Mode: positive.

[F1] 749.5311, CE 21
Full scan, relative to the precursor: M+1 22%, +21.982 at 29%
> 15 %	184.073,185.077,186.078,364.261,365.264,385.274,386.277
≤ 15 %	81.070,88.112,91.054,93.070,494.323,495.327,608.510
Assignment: The ion is C43H75NO7P+. The selected precursor is its M+1 isotope peak. Estimated probability 0.95. It comes off at 440 s.

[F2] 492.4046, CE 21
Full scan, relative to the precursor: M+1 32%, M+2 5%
> 15 %	102.128 [C6H16N+]
≤ 15 %	85.101 [C6H13+],492.405 [precursor]
Assignment: [M+H]+ of C30H53NO4; best candidate, uncertain: CCCCCCNC(=O)CCC(C)C1CCC2C3C(O)CC4CC(O)CCC4(C)C3CC(O)C12C. Estimated probability 0.51. It comes off at 441 s.
Structure candidates for C30H53NO4 [M+H]+, most likely first: CCCCCCNC(=O)CCC(C)C1CCC2C3C(O)CC4CC(O)CCC4(C)C3CC(O)C12C, p=51%; CCCCCCNC(=O)CCC(C)C1CCC2C3C(O)C(O)C4CC(O)CCC4(C)C3CCC12C (in silico), p=4%; none of these, p=45%

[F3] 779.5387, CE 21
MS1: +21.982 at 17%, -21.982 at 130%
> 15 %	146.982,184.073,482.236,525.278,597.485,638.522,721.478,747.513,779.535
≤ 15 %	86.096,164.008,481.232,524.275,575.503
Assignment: Losses from the precursor: CH4O to 747.513. It comes off at 441 s.

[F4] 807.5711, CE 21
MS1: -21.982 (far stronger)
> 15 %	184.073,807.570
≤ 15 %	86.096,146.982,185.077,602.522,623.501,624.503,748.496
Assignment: Best ion formula, uncertain: C44H82NNaO8P+. The selected precursor is its M+1 isotope peak. Estimated probability 0.88. It comes off at 442 s.

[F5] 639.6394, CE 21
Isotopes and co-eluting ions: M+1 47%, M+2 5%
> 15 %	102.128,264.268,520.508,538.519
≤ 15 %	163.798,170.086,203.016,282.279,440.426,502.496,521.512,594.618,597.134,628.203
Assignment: Tentative formulas, best first: C40H83N2O3+, score 0.70. The first would be C40H82N2O3 as [M+H]+. Assuming C40H83N2O3+: main product ions: 594.618 C39H80NO2+, 538.519 C34H68NO3+, 282.279 C18H36NO+, 264.268 C18H34N+, 102.128 C6H16N+. It comes off at 444 s.

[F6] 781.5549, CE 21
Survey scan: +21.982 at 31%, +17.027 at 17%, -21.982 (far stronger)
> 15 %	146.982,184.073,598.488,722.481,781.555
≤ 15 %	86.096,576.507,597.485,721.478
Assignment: The ion is C42H80NNaO8P+. The selected precursor is its M+1 isotope peak. Estimated probability 0.97. It comes off at 440 s.

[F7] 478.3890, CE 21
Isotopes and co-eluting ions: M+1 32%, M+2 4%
> 15 %	88.112 [C5H14N+]
≤ 15 %	62.988,71.086 [C5H11+],88.926,102.883,303.702,337.274 [C21H37O3+],352.801,478.387 [precursor]
Assignment: Best ion formula, uncertain: C29H52NO4+. Class: Steroids and steroid derivatives. Estimated probability 0.88. It comes off at 444 s.

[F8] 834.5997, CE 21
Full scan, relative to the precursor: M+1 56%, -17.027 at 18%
> 15 %	184.073 [C5H15NO4P+],834.603 [precursor]
≤ 15 %	185.077,747.491
Assignment: Ion C48H85NO8P+, likely [M+H]+ of C48H84NO8P; structure open. Estimated probability 0.87. It comes off at 443 s.

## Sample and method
Species: Homo sapiens; human cytomegalovirus
Acquired on: Thermo Orbitrap Exploris 240
Preparation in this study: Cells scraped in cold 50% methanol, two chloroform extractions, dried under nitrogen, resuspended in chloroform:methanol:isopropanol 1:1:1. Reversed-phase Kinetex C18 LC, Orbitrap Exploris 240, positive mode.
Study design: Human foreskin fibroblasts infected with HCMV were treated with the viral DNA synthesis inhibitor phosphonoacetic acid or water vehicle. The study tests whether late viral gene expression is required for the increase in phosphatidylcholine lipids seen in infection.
Treatment: HCMV infection with vehicle (water)
Method: positive mode, reversed phase C18
Material: cultured primary fibroblast cells
Strain: primary human foreskin fibroblasts (HFF)
Time: 72 hours post infection
Title: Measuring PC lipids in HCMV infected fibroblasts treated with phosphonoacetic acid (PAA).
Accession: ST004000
